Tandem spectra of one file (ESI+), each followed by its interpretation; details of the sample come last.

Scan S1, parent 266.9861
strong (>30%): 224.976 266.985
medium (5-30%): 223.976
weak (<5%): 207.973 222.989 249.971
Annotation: Likely inorganic or metal-containing ion. Retention 82.4 min.

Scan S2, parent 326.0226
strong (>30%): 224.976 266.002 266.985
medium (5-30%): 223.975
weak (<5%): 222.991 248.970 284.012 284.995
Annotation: Likely inorganic or metal-containing ion. Retention 82.4 min.

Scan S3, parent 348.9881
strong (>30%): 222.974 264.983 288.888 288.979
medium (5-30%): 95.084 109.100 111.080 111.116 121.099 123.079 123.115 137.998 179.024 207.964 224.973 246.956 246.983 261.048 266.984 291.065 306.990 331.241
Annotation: Likely inorganic or metal-containing ion. Retention 83.1 min.

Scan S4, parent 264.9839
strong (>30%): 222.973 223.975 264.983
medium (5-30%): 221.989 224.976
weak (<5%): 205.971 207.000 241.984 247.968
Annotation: Likely inorganic or metal-containing ion. Retention 83.2 min.

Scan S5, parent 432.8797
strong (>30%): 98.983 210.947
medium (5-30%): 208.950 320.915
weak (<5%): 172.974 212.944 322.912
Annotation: Likely inorganic or metal-containing ion. Retention 83.3 min.

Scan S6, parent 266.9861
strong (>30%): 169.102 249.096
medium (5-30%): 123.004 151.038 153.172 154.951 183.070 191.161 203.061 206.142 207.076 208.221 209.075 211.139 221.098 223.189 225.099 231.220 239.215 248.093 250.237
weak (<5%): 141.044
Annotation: Likely inorganic or metal-containing ion. A better scan would help confirm this. Retention 83.4 min.

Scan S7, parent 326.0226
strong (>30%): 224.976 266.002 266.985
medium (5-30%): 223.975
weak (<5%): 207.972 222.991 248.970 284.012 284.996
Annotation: Likely inorganic or metal-containing ion. Retention 83.4 min.

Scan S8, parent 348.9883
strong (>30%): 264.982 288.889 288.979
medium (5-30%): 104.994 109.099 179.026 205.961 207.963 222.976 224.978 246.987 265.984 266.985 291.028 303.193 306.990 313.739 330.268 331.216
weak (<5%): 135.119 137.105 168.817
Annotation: Likely inorganic or metal-containing ion. Retention 84.1 min.

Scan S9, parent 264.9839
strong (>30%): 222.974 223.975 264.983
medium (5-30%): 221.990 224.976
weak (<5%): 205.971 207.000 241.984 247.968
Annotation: Likely inorganic or metal-containing ion. Retention 84.2 min.

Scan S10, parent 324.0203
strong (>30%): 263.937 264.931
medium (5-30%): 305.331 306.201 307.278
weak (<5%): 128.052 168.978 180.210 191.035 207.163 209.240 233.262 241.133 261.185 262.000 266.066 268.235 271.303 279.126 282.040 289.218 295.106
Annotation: Likely inorganic or metal-containing ion. A better scan would help confirm this. Retention 84.3 min.

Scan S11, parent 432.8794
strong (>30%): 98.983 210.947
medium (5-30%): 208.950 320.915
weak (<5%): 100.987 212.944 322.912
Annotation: Likely inorganic or metal-containing ion. Retention 84.3 min.

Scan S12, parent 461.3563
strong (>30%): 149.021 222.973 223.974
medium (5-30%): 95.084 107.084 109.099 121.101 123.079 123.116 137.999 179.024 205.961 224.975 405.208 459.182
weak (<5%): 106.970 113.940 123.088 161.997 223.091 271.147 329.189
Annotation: By mass alone: 123.116 C9H15+, 121.101 C9H13+. Formula: undetermined. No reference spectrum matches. Retention 84.4 min.

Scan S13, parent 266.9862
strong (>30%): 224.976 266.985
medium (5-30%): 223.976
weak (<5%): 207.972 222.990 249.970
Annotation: Likely inorganic or metal-containing ion. Retention 84.4 min.

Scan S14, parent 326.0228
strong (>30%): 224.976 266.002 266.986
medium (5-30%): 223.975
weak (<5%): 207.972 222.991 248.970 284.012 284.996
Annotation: Likely inorganic or metal-containing ion. Retention 84.5 min.

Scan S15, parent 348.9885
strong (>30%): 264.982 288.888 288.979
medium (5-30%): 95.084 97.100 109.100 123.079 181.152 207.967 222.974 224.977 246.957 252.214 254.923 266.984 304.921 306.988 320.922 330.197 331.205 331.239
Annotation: Likely inorganic or metal-containing ion. Retention 85.1 min.

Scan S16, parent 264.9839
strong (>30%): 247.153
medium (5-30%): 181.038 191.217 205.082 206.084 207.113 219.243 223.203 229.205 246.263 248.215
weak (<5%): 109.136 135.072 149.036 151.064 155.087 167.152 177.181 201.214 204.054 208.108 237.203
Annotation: Likely inorganic or metal-containing ion. A better scan would help confirm this. Retention 85.3 min.

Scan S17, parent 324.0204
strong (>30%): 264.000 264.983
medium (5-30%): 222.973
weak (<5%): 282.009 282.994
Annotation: Mass differences fit C2H4O2 to 264.000. Candidate ion formulas, none certain: C9H10NO12+ 0.60; C10H14NO7S2+ 0.26. The first would be C9H9NO12 as [M+H]+. If C9H10NO12+: fragments: 264.983 C7H5O11+, 264.000 C7H6NO10+, 222.973 C5H3O10+. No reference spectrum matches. Retention 85.3 min.

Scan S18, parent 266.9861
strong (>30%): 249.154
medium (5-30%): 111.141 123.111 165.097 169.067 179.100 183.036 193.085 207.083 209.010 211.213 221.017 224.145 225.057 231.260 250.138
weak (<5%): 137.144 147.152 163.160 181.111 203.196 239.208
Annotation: Likely inorganic or metal-containing ion. A better scan would help confirm this. Retention 85.5 min.

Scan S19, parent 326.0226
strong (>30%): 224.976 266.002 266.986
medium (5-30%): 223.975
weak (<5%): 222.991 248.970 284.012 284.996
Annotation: Likely inorganic or metal-containing ion. Retention 85.5 min.

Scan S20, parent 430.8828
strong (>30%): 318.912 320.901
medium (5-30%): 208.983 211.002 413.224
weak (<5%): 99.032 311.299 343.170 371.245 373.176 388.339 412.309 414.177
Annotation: Likely inorganic or metal-containing ion. A better scan would help confirm this. Retention 85.9 min.

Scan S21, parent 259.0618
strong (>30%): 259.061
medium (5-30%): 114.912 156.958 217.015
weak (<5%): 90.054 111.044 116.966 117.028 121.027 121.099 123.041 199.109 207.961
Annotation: Mass differences fit C3H6 to 217.015. By mass alone: 111.044 C6H7O2+. Formula: undetermined. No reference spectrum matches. Retention 86.0 min.

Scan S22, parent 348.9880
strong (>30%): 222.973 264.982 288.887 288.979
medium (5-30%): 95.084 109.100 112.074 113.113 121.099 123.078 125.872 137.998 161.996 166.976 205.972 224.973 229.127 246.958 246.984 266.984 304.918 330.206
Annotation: Likely inorganic or metal-containing ion. Retention 86.1 min.

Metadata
Source: Homo sapiens
Mass spectrometer: LTQ Orbitrap Velos
Treatment: pandemic H1N1 influenza virus (Cal04)
Strain: Calu-3
Method: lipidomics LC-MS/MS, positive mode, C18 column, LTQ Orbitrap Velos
Material: cultured lung cells, lipid extract
Extract: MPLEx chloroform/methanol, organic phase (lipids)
Time: 24 h
Dataset: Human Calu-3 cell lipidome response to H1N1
Tags: omics, lipidomics, H7N9
